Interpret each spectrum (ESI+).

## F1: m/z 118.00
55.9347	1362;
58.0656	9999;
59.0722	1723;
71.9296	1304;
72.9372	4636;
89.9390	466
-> Reads as inorganic or metal-containing ion. (p = 0.80). RT 3.8 min.

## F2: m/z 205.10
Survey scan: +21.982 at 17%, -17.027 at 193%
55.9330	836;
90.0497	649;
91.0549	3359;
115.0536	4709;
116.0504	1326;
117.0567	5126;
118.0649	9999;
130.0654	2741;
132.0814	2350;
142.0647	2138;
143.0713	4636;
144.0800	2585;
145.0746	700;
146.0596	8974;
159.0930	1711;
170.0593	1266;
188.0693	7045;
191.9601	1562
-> Formula: undetermined. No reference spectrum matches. RT 3.8 min.

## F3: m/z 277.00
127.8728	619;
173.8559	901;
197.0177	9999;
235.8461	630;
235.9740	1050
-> Reads as inorganic or metal-containing ion. This scan alone may not settle the call. (p = 0.78). RT 3.8 min.

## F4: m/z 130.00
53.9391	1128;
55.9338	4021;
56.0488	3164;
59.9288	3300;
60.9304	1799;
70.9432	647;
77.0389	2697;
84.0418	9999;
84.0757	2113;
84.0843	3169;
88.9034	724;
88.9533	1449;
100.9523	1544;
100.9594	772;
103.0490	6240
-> Reads as inorganic or metal-containing ion. This scan alone may not settle the call. (p = 0.78). RT 3.8 min.

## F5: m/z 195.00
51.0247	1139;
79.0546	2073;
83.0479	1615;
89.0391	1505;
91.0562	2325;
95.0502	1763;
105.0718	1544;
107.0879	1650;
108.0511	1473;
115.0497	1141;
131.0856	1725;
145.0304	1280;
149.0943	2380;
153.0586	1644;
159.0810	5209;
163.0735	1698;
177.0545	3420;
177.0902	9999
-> Formula: undetermined. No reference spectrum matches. RT 3.8 min.

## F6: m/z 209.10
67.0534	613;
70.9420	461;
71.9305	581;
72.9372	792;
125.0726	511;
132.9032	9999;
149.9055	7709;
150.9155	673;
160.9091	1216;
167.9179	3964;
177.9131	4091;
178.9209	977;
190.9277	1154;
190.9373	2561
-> Reads as inorganic or metal-containing ion. (p = 0.80). RT 3.8 min.

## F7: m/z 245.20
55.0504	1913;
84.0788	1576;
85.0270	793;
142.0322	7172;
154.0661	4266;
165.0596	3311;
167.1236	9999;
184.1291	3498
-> Reads as inorganic or metal-containing ion. This scan alone may not settle the call. (p = 0.78). RT 3.8 min.

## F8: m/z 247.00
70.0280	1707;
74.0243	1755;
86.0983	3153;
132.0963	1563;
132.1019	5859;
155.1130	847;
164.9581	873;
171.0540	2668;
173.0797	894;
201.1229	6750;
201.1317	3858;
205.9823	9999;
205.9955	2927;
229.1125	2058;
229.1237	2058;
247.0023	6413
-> Reads as inorganic or metal-containing ion. This scan alone may not settle the call. (p = 0.78). RT 3.8 min.

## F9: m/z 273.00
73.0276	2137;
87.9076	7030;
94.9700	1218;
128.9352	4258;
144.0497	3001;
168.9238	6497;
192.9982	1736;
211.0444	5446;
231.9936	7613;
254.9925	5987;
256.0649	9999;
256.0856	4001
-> Reads as inorganic or metal-containing ion. This scan alone may not settle the call. (p = 0.78). RT 3.8 min.

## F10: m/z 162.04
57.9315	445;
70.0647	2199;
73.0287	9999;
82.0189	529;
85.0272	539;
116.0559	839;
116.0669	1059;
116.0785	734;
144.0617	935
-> By mass alone: 73.0287 C3H5O2+. Formula: undetermined. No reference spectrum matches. RT 3.8 min.

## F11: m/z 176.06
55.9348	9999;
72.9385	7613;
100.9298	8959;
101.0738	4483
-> Reads as inorganic or metal-containing ion. This scan alone may not settle the call. (p = 0.78). RT 3.8 min.

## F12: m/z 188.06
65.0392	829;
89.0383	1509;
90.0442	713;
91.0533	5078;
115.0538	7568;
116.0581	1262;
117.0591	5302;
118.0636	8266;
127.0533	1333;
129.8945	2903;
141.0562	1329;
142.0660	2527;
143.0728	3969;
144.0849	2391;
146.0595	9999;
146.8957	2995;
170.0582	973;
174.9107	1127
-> Reads as inorganic or metal-containing ion. This scan alone may not settle the call. (p = 0.78). RT 3.8 min.

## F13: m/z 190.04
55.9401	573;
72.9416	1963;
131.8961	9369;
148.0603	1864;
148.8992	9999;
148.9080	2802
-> Reads as inorganic or metal-containing ion. (p = 0.80). RT 3.9 min.

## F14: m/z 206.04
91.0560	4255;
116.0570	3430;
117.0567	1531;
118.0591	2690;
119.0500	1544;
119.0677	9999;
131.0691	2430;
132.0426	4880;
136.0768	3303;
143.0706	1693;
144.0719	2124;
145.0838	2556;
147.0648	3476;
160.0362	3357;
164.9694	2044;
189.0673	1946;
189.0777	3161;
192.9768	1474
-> Reads as siloxane background ion. This scan alone may not settle the call. (p = 0.93). RT 3.9 min.

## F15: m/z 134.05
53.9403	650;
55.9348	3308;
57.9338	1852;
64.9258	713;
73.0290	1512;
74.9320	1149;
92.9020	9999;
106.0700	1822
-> Reads as inorganic or metal-containing ion. (p = 0.80). RT 3.9 min.

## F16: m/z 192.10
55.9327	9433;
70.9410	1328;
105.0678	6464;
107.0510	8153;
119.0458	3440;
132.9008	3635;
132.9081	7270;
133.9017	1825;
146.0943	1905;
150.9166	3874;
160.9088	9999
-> Reads as inorganic or metal-containing ion. This scan alone may not settle the call. (p = 0.78). RT 3.9 min.

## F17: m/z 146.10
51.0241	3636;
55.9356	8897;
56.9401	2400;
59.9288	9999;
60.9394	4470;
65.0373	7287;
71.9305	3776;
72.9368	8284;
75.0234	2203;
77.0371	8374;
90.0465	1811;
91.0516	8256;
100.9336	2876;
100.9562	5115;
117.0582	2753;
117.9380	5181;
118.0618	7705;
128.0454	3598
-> Reads as inorganic or metal-containing ion. This scan alone may not settle the call. (p = 0.78) The spectrum may be mixed. RT 3.9 min.

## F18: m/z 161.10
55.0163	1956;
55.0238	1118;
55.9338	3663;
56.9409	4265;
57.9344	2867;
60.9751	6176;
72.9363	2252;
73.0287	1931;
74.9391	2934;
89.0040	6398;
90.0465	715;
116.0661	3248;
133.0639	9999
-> Reads as inorganic or metal-containing ion. This scan alone may not settle the call. (p = 0.78). RT 3.9 min.

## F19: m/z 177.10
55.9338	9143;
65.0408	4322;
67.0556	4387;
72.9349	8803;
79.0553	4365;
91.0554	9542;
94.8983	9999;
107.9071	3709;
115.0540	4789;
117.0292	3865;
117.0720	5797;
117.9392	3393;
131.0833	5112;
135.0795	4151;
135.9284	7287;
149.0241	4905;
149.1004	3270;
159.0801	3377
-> Formula: undetermined. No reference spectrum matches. RT 3.9 min.

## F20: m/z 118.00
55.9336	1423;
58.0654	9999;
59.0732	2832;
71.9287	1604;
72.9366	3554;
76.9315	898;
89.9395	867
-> Reads as inorganic or metal-containing ion. (p = 0.80). RT 3.9 min.

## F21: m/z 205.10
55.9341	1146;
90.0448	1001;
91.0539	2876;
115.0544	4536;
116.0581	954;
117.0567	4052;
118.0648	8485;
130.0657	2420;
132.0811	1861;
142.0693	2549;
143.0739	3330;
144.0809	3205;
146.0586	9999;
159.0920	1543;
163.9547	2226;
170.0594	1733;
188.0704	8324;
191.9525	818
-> By mass alone: 115.0544 C9H7+, 91.0539 C7H7+. Formula: undetermined. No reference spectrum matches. RT 3.9 min.

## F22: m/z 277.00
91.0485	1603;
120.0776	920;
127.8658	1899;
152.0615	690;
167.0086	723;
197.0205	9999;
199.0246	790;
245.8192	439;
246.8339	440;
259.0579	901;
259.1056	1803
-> Reads as inorganic or metal-containing ion. This scan alone may not settle the call. (p = 0.78) The spectrum may be mixed. RT 3.9 min.

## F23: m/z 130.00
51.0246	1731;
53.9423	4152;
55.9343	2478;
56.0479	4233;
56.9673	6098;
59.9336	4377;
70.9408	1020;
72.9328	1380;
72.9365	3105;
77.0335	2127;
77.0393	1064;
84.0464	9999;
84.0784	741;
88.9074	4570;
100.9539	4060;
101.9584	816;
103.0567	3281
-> Reads as inorganic or metal-containing ion. This scan alone may not settle the call. (p = 0.78). RT 3.9 min.

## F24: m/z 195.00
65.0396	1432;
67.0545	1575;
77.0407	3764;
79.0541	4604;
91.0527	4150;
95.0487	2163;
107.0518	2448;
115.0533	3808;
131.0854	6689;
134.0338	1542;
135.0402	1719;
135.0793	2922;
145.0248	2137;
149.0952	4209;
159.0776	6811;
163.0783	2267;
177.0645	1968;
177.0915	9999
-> Formula: undetermined. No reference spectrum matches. RT 3.9 min.

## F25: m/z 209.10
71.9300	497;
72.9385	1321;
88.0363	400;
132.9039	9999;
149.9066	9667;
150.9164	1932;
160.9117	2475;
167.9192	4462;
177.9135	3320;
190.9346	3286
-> Reads as inorganic or metal-containing ion. (p = 0.80) The spectrum may be mixed. RT 3.9 min.

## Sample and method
Species: Mus musculus
MS platform: ABI Sciex 5600 TripleTOF
Preparation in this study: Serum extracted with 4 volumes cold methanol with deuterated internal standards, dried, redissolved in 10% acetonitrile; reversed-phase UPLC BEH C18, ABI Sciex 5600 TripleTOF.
Sample: treatment: none (chow diet); genotype: wild type; material: serum; chromatography: Reversed phase; ACQUITY UPLC BEH C18 (100 x 2.1mm,1.7um)
Data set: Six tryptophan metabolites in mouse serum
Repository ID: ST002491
